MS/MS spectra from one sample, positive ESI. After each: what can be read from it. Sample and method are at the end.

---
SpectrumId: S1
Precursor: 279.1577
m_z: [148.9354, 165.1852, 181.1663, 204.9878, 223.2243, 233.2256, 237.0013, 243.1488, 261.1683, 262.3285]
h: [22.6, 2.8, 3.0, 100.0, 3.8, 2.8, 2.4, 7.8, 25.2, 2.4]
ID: The ion is C16H23O4+. This scan alone may not settle the call. Some main peaks are unassigned, so the spectrum may be mixed. Elutes at 632 s.

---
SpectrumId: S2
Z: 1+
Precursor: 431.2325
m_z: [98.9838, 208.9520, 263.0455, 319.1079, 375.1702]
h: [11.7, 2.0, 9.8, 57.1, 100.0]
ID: Neutral losses: C4H8 to 375.1702. Formula candidates: C25H36O4P+ 0.21. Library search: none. Elutes at 568 s.

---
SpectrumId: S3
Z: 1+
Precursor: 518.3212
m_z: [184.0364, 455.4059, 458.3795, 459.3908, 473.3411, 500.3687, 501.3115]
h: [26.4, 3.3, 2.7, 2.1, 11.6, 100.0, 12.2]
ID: The ion is C26H49NO7P+. This scan alone may not settle the call. Some main peaks are unassigned, so the spectrum may be mixed. Elutes at 676 s.

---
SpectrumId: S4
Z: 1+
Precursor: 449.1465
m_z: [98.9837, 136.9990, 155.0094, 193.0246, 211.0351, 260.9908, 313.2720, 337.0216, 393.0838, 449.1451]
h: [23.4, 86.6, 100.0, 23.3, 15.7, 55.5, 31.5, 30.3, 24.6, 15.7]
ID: Neutral losses: C4H8 to 393.0838. No confident formula. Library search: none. Elutes at 559 s.

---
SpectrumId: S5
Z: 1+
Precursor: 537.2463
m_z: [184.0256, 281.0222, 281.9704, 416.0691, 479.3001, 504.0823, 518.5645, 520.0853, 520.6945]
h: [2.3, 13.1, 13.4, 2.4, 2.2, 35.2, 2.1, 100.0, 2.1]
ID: Likely siloxane background ion. This scan alone may not settle the call. Confidence 0.93. Elutes at 750 s.

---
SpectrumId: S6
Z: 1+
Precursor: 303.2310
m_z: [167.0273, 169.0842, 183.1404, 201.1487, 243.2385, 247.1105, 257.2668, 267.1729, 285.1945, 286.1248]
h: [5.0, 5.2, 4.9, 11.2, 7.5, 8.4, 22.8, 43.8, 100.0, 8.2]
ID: Best ion formula, uncertain: C20H31O2+. This scan alone may not settle the call. Some main peaks are unassigned, so the spectrum may be mixed. Elutes at 577 s.

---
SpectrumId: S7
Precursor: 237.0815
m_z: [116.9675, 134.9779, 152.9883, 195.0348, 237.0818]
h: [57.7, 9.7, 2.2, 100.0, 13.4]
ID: Reads as calcium adduct ion (CaC8H21O3S+). Confidence 0.93. Elutes at 601 s.

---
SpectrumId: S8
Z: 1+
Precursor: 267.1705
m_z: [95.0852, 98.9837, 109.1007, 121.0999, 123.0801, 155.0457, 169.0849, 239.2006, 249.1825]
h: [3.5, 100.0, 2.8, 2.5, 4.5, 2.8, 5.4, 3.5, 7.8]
ann: [null, "H4O4P+", null, null, "C8H11O+", null, null, null, null]
ID: Likely Tributyl phosphate, CCCCOP(=O)(OCCCC)OCCCC or a close isomer (C12H27O4P, [M+H]+). Likely class: Organic phosphoric acids and derivatives. Confidence 0.75. Elutes at 637 s.
Candidates for C12H27O4P [M+H]+, with the chance of each: Tributyl phosphate, CCCCOP(=O)(OCCCC)OCCCC: 0.45; not listed: 0.55

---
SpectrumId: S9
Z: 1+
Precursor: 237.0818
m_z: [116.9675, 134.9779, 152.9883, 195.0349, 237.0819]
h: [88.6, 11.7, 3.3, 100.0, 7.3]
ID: Reads as calcium adduct ion (CaC8H21O3S+). Confidence 0.93. Elutes at 665 s.

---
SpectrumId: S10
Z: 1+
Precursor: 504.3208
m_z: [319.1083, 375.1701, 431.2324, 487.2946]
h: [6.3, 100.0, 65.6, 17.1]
ann: ["C17H20O4P+", "C21H28O4P+", "C25H36O4P+ (C4H11N lost)", "C29H44O4P+ (NH3 lost)"]
ID: Best ion formula, uncertain: C29H47NO4P+. Confidence 0.59. Elutes at 556 s.
Candidates for C29H43O4P [M+NH4]+, with the chance of each: CC(C)(C)c1cc2c(c(C(C)(C)C)c1)OP(=O)(O)Oc1c(cc(C(C)(C)C)cc1C(C)(C)C)C2: 0.46; not listed: 0.54

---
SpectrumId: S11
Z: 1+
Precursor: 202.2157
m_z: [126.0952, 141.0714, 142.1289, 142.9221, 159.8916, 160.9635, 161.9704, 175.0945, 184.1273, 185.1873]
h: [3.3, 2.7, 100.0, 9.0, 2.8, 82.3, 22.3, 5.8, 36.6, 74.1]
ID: Best ion formula, uncertain: C12H28NO+. Some main peaks are unassigned, so the spectrum may be mixed. Elutes at 582 s.

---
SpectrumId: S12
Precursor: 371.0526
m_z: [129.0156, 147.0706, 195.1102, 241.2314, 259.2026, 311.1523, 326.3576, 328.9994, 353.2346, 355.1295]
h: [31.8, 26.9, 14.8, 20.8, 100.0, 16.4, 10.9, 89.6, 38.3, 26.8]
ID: Likely metal adduct ion. This scan alone may not settle the call. Confidence 0.72. Elutes at 679 s.

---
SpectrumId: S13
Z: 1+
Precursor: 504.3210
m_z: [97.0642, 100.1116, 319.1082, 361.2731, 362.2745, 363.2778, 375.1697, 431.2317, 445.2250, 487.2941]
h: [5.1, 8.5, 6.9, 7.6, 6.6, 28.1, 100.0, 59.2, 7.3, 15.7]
ann: ["C6H9O+", null, "C17H20O4P+", null, null, null, "C21H28O4P+", "C25H36O4P+ (C4H11N lost)", null, "C29H44O4P+ (NH3 lost)"]
ID: Best ion formula, uncertain: C29H47NO4P+. Confidence 0.67. Elutes at 750 s.
Candidates for C29H43O4P [M+NH4]+, with the chance of each: CC(C)(C)c1cc2c(c(C(C)(C)C)c1)OP(=O)(O)Oc1c(cc(C(C)(C)C)cc1C(C)(C)C)C2: 0.28; COP1(=O)Oc2c(cc(C(C)(C)C)cc2C(C)(C)C)-c2cc(C(C)(C)C)cc(C(C)(C)C)c2O1: 0.04; not listed: 0.68

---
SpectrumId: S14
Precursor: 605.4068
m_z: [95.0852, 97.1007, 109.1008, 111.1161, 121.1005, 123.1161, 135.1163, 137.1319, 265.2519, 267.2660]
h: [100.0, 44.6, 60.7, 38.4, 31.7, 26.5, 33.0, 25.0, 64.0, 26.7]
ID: Low-mass fragments fit 137.1319 C10H17+, 135.1163 C10H15+, 123.1161 C9H15+, 121.1005 C9H13+, 111.1161 C8H15+, 109.1008 C8H13+, 97.1007 C7H13+, 95.0852 C7H11+. Formula candidates: C41H53N2O2+ 0.18. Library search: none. Elutes at 511 s.

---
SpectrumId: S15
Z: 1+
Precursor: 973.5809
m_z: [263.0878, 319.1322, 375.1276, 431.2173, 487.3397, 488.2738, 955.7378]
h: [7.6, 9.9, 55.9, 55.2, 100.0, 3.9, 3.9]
ann: [null, "C21H19O3+", null, null, "C30H47O5+", null, null]
ID: Best ion formula, uncertain: C58H87O8P2+. This ion alone may not settle the call. Confidence 0.64. Elutes at 593 s.

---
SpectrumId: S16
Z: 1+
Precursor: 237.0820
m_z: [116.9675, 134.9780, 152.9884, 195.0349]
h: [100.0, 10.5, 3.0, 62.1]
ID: Reads as calcium adduct ion (CaC8H21O3S+). Confidence 0.93. Elutes at 736 s.

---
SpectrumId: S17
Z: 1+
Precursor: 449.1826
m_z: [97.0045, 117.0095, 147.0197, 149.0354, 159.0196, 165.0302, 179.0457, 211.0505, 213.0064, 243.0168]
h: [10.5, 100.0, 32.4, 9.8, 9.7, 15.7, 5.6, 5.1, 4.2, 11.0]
ann: ["CH6O3P+", null, "C5H8O3P+", "C5H10O3P+", "C6H8O3P+", "C5H10O4P+", "C6H12O4P+", "C10H12O3P+", "C5H11O5P2+", "C6H13O6P2+"]
ID: Best ion formula, uncertain: C20H35O7P2+. Confidence 0.58. Elutes at 720 s.

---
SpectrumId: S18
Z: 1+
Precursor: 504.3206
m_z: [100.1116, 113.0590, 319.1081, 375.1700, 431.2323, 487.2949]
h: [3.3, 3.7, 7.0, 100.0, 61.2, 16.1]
ann: [null, null, "C17H20O4P+", "C21H28O4P+", "C25H36O4P+ (C4H11N lost)", "C29H44O4P+ (NH3 lost)"]
ID: Best ion formula, uncertain: C29H47NO4P+. Confidence 0.59. Elutes at 493 s.
Candidates for C29H43O4P [M+NH4]+, with the chance of each: CC(C)(C)c1cc2c(c(C(C)(C)C)c1)OP(=O)(O)Oc1c(cc(C(C)(C)C)cc1C(C)(C)C)C2: 0.29; not listed: 0.71

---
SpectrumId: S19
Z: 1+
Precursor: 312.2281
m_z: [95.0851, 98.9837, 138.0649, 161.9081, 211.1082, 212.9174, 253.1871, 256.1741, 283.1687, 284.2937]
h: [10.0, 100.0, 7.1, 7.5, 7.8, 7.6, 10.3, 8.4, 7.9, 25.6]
ann: ["C7H11+", "H4O4P+", null, null, "C8H20O4P+", null, null, null, null, null]
ID: Best ion formula, uncertain: C14H35NO4P+. This scan alone may not settle the call. Confidence 0.70. Elutes at 640 s.

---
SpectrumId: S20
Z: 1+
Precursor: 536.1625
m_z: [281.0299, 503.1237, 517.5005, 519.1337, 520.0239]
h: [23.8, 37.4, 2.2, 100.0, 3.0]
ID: Likely siloxane background ion. This scan alone may not settle the call. Confidence 0.93. Elutes at 643 s.

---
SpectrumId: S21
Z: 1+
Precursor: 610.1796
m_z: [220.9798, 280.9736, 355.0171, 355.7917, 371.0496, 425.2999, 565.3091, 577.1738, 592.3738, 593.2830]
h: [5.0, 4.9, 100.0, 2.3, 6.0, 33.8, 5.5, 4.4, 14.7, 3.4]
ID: Likely siloxane background ion. This scan alone may not settle the call. Confidence 0.93. Elutes at 549 s.

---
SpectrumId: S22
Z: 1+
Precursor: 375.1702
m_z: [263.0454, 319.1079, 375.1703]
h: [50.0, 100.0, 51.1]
ann: ["C13H12O4P+", "C17H20O4P+ (C4H8 lost)", "C21H28O4P+ (precursor)"]
ID: Best ion formula, uncertain: C21H28O4P+. Confidence 0.58. Elutes at 501 s.

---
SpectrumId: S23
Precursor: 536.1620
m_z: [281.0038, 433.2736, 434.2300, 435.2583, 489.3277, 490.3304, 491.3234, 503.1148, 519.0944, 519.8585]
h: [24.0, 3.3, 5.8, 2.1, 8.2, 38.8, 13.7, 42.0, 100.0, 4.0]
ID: Likely siloxane background ion. This scan alone may not settle the call. Confidence 0.93. Elutes at 550 s.

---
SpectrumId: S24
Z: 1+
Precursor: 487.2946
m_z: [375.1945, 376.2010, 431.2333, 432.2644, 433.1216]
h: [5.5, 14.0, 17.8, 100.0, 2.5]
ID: The ion is C29H44O4P+. This scan alone may not settle the call. Elutes at 504 s.

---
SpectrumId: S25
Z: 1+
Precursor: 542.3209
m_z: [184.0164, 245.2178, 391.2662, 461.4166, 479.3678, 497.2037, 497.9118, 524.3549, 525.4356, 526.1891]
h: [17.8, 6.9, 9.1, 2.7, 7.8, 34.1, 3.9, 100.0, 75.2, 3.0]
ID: The ion is C28H49NO7P+. This scan alone may not settle the call. Some main peaks are unassigned, so the spectrum may be mixed. Elutes at 660 s.

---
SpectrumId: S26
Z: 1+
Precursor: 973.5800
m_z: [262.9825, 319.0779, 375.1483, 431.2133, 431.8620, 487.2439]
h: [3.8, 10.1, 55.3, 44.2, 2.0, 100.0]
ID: Best ion formula, uncertain: C58H87O8P2+. This ion alone may not settle the call. Confidence 0.66. Elutes at 707 s.

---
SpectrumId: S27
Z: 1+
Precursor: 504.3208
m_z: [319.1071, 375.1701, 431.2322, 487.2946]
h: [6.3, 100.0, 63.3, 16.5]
ann: ["C17H20O4P+", "C21H28O4P+", "C25H36O4P+ (C4H11N lost)", "C29H44O4P+ (NH3 lost)"]
ID: Best ion formula, uncertain: C29H47NO4P+. Confidence 0.59. Elutes at 616 s.
Candidates for C29H43O4P [M+NH4]+, with the chance of each: CC(C)(C)c1cc2c(c(C(C)(C)C)c1)OP(=O)(O)Oc1c(cc(C(C)(C)C)cc1C(C)(C)C)C2: 0.46; not listed: 0.54

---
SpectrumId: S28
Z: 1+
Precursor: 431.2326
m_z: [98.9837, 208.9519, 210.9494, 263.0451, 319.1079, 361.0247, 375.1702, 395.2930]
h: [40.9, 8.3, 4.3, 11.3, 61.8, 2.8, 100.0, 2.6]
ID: Neutral losses: C4H8 to 375.1702. Formula candidates: C25H36O4P+ 0.13. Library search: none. Elutes at 507 s.

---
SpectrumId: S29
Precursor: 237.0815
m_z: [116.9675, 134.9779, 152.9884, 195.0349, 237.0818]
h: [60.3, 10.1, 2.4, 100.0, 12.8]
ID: Reads as calcium adduct ion (CaC8H21O3S+). Confidence 0.93. Elutes at 532 s.

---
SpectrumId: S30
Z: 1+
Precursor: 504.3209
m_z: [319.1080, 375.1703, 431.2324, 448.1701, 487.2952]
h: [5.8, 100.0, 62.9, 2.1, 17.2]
ann: ["C17H20O4P+", "C21H28O4P+", "C25H36O4P+ (C4H11N lost)", null, "C29H44O4P+ (NH3 lost)"]
ID: Best ion formula, uncertain: C29H47NO4P+. Confidence 0.59. Elutes at 682 s.
Candidates for C29H43O4P [M+NH4]+, with the chance of each: CC(C)(C)c1cc2c(c(C(C)(C)C)c1)OP(=O)(O)Oc1c(cc(C(C)(C)C)cc1C(C)(C)C)C2: 0.46; not listed: 0.54

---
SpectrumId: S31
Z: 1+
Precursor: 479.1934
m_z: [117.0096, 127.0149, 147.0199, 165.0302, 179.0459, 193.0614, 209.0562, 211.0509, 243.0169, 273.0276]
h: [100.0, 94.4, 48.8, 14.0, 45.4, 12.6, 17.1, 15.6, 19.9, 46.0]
ann: [null, "C2H8O4P+", "C5H8O3P+", "C5H10O4P+", "C6H12O4P+", "C7H14O4P+", "C7H14O5P+", "C10H12O3P+", "C6H13O6P2+", "C7H15O7P2+"]
ID: C21H37O8P2+; most likely C21H36O8P2 as [M+H]+. No structure assigned. Confidence 0.80. Elutes at 744 s.
Candidates for C21H36O8P2 [M+H]+, with the chance of each: COP(=O)(OC)OCC1(CO)COP(Oc2ccc(C(C)(C)C)cc2C(C)(C)C)OC1 (in silico): 0.13; not listed: 0.87

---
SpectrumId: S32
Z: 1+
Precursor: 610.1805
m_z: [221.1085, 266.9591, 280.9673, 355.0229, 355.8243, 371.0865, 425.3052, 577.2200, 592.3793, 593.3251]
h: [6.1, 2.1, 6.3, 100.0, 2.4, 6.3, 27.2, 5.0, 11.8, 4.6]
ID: Likely siloxane background ion. This scan alone may not settle the call. Confidence 0.93. Elutes at 635 s.

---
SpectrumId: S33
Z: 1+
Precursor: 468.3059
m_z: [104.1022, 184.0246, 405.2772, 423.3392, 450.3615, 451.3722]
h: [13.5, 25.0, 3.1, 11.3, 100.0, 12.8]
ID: Best ion formula, uncertain: C22H47NO7P+. This scan alone may not settle the call. Some main peaks are unassigned, so the spectrum may be mixed. Elutes at 694 s.

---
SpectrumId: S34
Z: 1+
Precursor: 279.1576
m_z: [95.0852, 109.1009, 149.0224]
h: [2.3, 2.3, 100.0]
ann: [null, null, "C8H5O3+"]
ID: C16H23O4+; most likely C16H22O4 as [M+H]+. No structure assigned. Likely class: Benzene and substituted derivatives. Confidence 0.99. Elutes at 690 s.
Candidates for C16H22O4 [M+H]+, with the chance of each: Dibutyl phthalate, CCCCOC(=O)c1ccccc1C(=O)OCCCC: 0.30; Diisobutyl phthalate, CC(C)COC(=O)c1ccccc1C(=O)OCC(C)C: 0.07; MEHP, CCCCC(CC)COC(=O)c1ccccc1C(=O)O: 0.05; not listed: 0.58

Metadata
Organism: Mus musculus
Instrument: LTQ Orbitrap Velos Pro
Method: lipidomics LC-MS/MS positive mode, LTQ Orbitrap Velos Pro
Time: 1 days
Material: lung
Title: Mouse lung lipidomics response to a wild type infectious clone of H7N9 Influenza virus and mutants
